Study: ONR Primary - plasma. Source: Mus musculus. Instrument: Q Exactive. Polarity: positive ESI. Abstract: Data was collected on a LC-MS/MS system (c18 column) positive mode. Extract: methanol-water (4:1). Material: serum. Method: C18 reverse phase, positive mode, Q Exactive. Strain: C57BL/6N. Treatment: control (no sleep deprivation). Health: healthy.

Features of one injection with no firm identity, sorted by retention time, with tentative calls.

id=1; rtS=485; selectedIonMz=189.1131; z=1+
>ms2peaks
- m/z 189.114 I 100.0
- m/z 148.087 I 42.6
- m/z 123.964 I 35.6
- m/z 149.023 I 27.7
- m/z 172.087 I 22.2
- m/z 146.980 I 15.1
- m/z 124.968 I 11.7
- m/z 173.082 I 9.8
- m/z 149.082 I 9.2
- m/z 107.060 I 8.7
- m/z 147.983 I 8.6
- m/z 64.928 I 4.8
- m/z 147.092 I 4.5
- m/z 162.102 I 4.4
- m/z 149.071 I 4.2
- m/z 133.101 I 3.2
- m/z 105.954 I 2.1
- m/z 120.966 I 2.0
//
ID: Precursor loses NH3 to 172.087, HCN to 162.102. Ion formula C10H13N4+; adduct and structure open. May be an in-source fragment.

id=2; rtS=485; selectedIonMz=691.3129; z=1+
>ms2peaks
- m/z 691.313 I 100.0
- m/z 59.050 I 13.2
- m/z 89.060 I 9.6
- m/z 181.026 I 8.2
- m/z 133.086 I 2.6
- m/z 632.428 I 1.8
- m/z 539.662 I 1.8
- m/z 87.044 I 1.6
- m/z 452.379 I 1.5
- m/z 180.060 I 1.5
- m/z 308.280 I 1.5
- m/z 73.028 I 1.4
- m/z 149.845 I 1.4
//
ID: Ion C34H54NaO9P2+, likely [M+Na]+ of C34H54O9P2; structure open. This ion alone may not settle the call. Estimated probability 0.79.

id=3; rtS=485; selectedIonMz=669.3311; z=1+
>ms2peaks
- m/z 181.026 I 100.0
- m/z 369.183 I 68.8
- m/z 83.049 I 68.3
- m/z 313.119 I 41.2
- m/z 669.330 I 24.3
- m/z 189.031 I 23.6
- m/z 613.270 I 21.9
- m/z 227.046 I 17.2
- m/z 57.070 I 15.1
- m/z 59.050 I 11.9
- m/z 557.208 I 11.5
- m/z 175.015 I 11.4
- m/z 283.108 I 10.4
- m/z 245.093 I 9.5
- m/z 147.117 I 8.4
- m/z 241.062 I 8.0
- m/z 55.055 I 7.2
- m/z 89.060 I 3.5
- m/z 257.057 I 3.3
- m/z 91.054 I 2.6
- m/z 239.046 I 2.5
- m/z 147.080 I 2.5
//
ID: Precursor loses C4H8 to 613.270. Assigned ions: 369.183 C19H30O5P+, 313.119 C15H22O5P+, 181.026 C5H10O5P+, 83.049 C5H7O+. Ion C34H55O9P2+, likely [M+H]+ of C34H54O9P2; structure open. Estimated probability 0.84.
Structure candidates for C34H54O9P2 [M+H]+, most likely first: COP(=O)(OCC1(CO)COP(=O)(Oc2ccc(C(C)(C)C)cc2C(C)(C)C)OC1)Oc1ccc(C(C)(C)C)cc1C(C)(C)C (in silico): 19%; other: 81%
